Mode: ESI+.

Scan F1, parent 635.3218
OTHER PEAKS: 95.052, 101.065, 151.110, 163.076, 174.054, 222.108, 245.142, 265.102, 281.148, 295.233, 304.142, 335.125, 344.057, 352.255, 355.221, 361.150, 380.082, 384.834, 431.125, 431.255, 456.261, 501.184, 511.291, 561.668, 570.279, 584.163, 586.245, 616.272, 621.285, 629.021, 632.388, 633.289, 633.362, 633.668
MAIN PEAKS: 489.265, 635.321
Mass differences fit C6H10O4 to 489.265. It comes off at 260 s.

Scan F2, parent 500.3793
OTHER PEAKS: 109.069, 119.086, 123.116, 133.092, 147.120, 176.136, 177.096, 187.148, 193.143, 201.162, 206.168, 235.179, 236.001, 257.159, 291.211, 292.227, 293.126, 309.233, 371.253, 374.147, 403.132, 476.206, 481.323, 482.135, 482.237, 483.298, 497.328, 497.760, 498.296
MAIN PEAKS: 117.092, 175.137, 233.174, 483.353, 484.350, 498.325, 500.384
Mass differences fit NH3 to 483.353. Small ions: 119.086 C9H11+. It comes off at 261 s.

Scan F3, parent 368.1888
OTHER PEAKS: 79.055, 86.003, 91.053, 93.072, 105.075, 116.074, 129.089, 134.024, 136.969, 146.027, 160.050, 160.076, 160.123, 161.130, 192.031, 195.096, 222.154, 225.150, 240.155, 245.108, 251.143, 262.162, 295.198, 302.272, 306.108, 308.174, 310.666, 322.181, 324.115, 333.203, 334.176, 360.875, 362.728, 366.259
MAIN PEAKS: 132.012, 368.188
Tentative composition C19H30NO4S+. It comes off at 261 s.

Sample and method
Source: Homo sapiens
Mass spectrometer: maXis
Study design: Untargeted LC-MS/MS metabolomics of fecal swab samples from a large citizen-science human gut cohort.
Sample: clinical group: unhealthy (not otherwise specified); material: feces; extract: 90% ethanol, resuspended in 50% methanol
Title: AmericanGut3K dataset
Keywords: Fecal
